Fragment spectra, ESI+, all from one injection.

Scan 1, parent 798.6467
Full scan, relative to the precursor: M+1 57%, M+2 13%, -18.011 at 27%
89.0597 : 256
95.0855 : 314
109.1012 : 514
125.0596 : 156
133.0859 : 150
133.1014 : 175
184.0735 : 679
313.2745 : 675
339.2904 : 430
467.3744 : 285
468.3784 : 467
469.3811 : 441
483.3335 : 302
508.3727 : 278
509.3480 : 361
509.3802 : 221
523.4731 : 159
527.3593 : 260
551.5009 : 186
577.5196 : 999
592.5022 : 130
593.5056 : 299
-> Fragments with one fitting formula: 133.1014 C10H13+, 133.0859 C6H13O3+, 125.0596 C7H9O2+, 109.1012 C8H13+, 95.0855 C7H11+, 89.0597 C4H9O2+. Often a marker: 133.0859 (polyethylene glycol unit), 89.0597 (polyethylene glycol unit); isomers are possible. No confident formula. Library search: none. tR 8.1 min. Collision energy 35.

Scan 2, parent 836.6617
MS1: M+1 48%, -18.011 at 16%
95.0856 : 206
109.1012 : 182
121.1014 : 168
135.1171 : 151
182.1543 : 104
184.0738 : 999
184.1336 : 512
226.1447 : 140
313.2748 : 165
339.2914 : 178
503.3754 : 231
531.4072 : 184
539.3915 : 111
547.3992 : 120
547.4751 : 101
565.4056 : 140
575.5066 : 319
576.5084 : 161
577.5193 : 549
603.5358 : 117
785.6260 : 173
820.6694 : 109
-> Fragments with one fitting formula: 109.1012 C8H13+, 95.0856 C7H11+. No confident formula. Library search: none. tR 8.0 min. Collision energy 35.

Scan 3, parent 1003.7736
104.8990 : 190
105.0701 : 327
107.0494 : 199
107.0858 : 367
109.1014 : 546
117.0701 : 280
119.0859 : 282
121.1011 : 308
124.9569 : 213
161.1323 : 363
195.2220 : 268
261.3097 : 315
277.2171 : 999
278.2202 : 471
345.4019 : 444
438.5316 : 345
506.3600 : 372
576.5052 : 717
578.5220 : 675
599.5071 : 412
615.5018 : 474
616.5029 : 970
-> Fragments with one fitting formula: 161.1323 C12H17+, 119.0859 C9H11+, 117.0701 C9H9+, 109.1014 C8H13+, 107.0858 C8H11+, 107.0494 C7H7O+, 105.0701 C8H9+. No confident formula. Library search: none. tR 8.0 min. Collision energy 35.

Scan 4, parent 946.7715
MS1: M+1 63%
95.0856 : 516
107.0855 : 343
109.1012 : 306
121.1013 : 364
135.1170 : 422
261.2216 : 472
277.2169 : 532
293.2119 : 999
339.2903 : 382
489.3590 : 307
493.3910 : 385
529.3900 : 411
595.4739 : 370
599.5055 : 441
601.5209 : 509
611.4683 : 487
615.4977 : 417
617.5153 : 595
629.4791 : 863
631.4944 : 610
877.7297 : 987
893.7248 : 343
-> Best ion formula, uncertain: C57H104NO9+. tR 8.1 min. Collision energy 35.
Peak formulas, by exact mass: 95.0856 = C7H11+; 107.0855 = C8H11+; 109.1012 = C8H13+; 261.2216 = C18H29O+; 277.2169 = C18H29O2+; 293.2119 = C18H29O3+; 339.2903 = C21H39O3+; 489.3590 = C30H49O5+; 529.3900 = C33H53O5+; 599.5055 = C39H67O4+; 601.5209 = C39H69O4+; 615.4977 = C39H67O5+; 617.5153 = C39H69O5+; 629.4791 = C39H65O6+; 631.4944 = C39H67O6+; 893.7248 = C57H97O7+ (2 H2O + NH3 lost)

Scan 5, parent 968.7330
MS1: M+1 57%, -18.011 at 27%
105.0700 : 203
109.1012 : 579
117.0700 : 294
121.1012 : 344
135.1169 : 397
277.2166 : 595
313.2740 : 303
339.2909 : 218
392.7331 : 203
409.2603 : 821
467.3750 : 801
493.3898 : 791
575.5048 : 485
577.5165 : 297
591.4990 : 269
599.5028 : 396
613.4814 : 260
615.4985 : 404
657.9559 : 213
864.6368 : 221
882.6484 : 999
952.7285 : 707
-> Best ion formula, uncertain: C57H103KNO8+. This ion alone may not settle the call. tR 8.1 min. Collision energy 35.
Peak formulas, by exact mass: 105.0700 = C8H9+; 109.1012 = C8H13+; 117.0700 = C9H9+; 277.2166 = C18H29O2+; 313.2740 = C19H37O3+; 339.2909 = C21H39O3+; 409.2603 = C23H37O6+; 467.3750 = C28H51O5+; 493.3898 = C30H53O5+; 575.5048 = C37H67O4+; 591.4990 = C37H67O5+; 599.5028 = C39H67O4+; 615.4985 = C39H67O5+; 864.6368 = C56H89KO4+•; 882.6484 = C56H91KO5+•

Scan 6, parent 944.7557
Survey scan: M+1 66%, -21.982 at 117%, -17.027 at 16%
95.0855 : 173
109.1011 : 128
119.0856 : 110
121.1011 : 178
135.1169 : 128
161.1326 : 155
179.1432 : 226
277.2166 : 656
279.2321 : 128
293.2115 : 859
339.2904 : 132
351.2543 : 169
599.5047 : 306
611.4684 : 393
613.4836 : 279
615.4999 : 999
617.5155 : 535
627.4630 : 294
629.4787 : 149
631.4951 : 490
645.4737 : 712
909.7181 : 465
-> C57H102NO9+; most likely C57H98O9 as [M+NH4]+. No structure assigned. tR 8.1 min. Collision energy 35.
Peak formulas, by exact mass: 95.0855 = C7H11+; 109.1011 = C8H13+; 119.0856 = C9H11+; 161.1326 = C12H17+; 179.1432 = C12H19O+; 277.2166 = C18H29O2+; 279.2321 = C18H31O2+; 293.2115 = C18H29O3+; 339.2904 = C21H39O3+; 351.2543 = C21H35O4+; 599.5047 = C39H67O4+; 611.4684 = C39H63O5+; 613.4836 = C39H65O5+; 615.4999 = C39H67O5+; 617.5155 = C39H69O5+; 627.4630 = C39H63O6+; 629.4787 = C39H65O6+; 631.4951 = C39H67O6+; 645.4737 = C39H65O7+; 909.7181 = C57H97O8+ (H2O + NH3 lost)

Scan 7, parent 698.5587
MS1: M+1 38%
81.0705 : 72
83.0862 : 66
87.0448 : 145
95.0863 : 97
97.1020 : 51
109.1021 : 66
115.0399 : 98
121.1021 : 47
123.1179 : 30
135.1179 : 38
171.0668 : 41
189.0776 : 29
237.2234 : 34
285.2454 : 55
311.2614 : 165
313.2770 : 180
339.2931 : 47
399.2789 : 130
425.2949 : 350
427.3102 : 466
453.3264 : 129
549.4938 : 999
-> Best ion formula, uncertain: C40H76NO8+. This scan alone may not settle the call. tR 8.1 min. Collision energy 35.

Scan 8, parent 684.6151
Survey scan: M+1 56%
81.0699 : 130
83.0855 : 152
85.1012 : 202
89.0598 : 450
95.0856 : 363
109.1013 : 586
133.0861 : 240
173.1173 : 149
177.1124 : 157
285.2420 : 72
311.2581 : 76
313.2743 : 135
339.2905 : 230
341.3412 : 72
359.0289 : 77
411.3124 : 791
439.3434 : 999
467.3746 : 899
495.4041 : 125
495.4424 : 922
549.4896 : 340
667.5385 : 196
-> Best ion formula, uncertain: C41H82NO6+. tR 8.1 min. Collision energy 35.
Peak formulas, by exact mass: 81.0699 = C6H9+; 83.0855 = C6H11+; 85.1012 = C6H13+; 95.0856 = C7H11+; 109.1013 = C8H13+; 173.1173 = C9H17O3+; 285.2420 = C17H33O3+; 311.2581 = C19H35O3+; 313.2743 = C19H37O3+; 339.2905 = C21H39O3+; 341.3412 = C22H45O2+; 495.4424 = C31H59O4+ (C10H23NO2 lost)

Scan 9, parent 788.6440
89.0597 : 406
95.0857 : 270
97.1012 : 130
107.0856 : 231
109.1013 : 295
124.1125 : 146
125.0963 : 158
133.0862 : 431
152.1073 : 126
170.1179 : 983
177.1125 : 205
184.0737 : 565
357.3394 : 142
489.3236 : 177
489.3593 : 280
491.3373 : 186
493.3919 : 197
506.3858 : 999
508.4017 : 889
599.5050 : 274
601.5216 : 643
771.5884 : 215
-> Fragments with one fitting formula: 170.1179 C9H16NO2+, 152.1073 C9H14NO+, 133.0862 C6H13O3+, 125.0963 C8H13O+, 124.1125 C8H14N+, 109.1013 C8H13+, 107.0856 C8H11+, 97.1012 C7H13+, 95.0857 C7H11+, 89.0597 C4H9O2+. Often a marker: 133.0862 (polyethylene glycol unit), 89.0597 (polyethylene glycol unit); isomers are possible. No confident formula. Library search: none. The spectrum may be mixed. tR 8.1 min. Collision energy 35.

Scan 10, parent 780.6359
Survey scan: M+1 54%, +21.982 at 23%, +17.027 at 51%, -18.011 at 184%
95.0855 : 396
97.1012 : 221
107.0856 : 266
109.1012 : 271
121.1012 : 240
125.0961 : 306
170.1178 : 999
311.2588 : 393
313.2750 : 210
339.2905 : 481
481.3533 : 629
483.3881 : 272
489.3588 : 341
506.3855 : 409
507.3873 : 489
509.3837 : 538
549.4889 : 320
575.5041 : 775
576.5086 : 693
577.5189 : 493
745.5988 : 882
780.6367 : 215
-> Neutral losses: H2O + NH3 to 745.5988. Fragments with one fitting formula: 170.1178 C9H16NO2+, 125.0961 C8H13O+, 109.1012 C8H13+, 107.0856 C8H11+, 97.1012 C7H13+, 95.0855 C7H11+. No confident formula. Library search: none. tR 8.1 min. Collision energy 35.

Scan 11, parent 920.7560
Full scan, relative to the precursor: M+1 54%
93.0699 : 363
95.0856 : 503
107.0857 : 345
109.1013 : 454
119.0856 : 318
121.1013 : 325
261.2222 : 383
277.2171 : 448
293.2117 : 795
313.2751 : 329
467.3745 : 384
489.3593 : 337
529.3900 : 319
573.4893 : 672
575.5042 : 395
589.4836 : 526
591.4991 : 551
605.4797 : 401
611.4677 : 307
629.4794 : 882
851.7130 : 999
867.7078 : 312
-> Best ion formula, uncertain: C55H102NO9+. tR 8.0 min. Collision energy 35.
Peak formulas, by exact mass: 93.0699 = C7H9+; 95.0856 = C7H11+; 107.0857 = C8H11+; 109.1013 = C8H13+; 119.0856 = C9H11+; 261.2222 = C18H29O+; 277.2171 = C18H29O2+; 293.2117 = C18H29O3+; 313.2751 = C19H37O3+; 467.3745 = C28H51O5+; 489.3593 = C30H49O5+; 573.4893 = C37H65O4+; 575.5042 = C37H67O4+; 589.4836 = C37H65O5+; 591.4991 = C37H67O5+; 605.4797 = C37H65O6+; 867.7078 = C55H95O7+ (2 H2O + NH3 lost)

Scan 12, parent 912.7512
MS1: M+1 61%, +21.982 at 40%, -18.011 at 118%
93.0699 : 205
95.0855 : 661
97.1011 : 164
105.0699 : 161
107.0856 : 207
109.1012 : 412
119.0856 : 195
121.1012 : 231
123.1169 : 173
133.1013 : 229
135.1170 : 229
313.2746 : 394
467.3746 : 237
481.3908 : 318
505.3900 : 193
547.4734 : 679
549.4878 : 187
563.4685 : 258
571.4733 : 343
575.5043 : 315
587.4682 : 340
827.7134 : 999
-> Fragments with one fitting formula: 133.1013 C10H13+, 123.1169 C9H15+, 119.0856 C9H11+, 109.1012 C8H13+, 107.0856 C8H11+, 105.0699 C8H9+, 97.1011 C7H13+, 95.0855 C7H11+, 93.0699 C7H9+. No confident formula. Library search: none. tR 8.1 min. Collision energy 35.

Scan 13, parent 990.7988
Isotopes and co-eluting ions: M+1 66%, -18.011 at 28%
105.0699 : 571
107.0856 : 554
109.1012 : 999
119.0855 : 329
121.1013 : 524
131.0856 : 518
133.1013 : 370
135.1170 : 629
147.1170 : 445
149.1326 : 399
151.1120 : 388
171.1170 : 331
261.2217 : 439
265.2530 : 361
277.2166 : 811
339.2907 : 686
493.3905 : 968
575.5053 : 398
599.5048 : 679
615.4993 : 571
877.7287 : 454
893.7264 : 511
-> Fragments with one fitting formula: 171.1170 C13H15+, 151.1120 C10H15O+, 149.1326 C11H17+, 147.1170 C11H15+, 133.1013 C10H13+, 131.0856 C10H11+, 119.0855 C9H11+, 109.1012 C8H13+, 107.0856 C8H11+, 105.0699 C8H9+. No confident formula. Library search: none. tR 8.1 min. Collision energy 35.

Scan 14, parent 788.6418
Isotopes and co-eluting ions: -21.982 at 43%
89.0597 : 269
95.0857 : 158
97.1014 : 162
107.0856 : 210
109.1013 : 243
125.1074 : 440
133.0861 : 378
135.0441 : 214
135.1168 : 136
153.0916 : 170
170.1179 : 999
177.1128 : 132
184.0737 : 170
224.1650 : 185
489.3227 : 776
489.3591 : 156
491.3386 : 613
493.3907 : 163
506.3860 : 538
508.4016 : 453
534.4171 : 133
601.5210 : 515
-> Best ion formula, uncertain: C48H86NO7+. This ion alone may not settle the call. tR 8.0 min. Collision energy 35.
Peak formulas, by exact mass: 95.0857 = C7H11+; 97.1014 = C7H13+; 107.0856 = C8H11+; 109.1013 = C8H13+; 135.0441 = C8H7O2+; 153.0916 = C9H13O2+; 170.1179 = C9H16NO2+; 184.0737 = C9H12O4+•; 224.1650 = C13H22NO2+; 489.3227 = C29H45O6+; 489.3591 = C30H49O5+; 491.3386 = C29H47O6+; 493.3907 = C30H53O5+; 506.3860 = C30H52NO5+; 508.4016 = C30H54NO5+; 534.4171 = C32H56NO5+; 601.5210 = C39H69O4+ (C9H17NO3 lost)

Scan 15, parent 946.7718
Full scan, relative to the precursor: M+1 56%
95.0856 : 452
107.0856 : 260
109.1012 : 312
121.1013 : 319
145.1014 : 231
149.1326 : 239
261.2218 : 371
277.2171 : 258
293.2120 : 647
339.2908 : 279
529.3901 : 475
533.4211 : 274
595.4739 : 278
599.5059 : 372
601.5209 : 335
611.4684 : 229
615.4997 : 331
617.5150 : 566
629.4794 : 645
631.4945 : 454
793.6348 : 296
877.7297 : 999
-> Best ion formula, uncertain: C57H104NO9+. tR 8.0 min. Collision energy 35.
Peak formulas, by exact mass: 95.0856 = C7H11+; 107.0856 = C8H11+; 109.1012 = C8H13+; 145.1014 = C11H13+; 149.1326 = C11H17+; 261.2218 = C18H29O+; 277.2171 = C18H29O2+; 293.2120 = C18H29O3+; 339.2908 = C21H39O3+; 529.3901 = C33H53O5+; 533.4211 = C33H57O5+; 599.5059 = C39H67O4+; 601.5209 = C39H69O4+; 615.4997 = C39H67O5+; 617.5150 = C39H69O5+; 629.4794 = C39H65O6+; 631.4945 = C39H67O6+

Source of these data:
Species: Homo sapiens
Acquired on: Obitrap ID-X Tribrid
Study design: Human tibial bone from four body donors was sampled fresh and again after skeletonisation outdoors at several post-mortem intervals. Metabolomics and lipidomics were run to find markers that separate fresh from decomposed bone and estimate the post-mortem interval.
Clinical group: deceased body donor
Decomposition stage: Fresh
Method: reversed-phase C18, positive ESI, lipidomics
Time: 2-10 days (fresh, pre-placement)
Material: tibial bone
Project: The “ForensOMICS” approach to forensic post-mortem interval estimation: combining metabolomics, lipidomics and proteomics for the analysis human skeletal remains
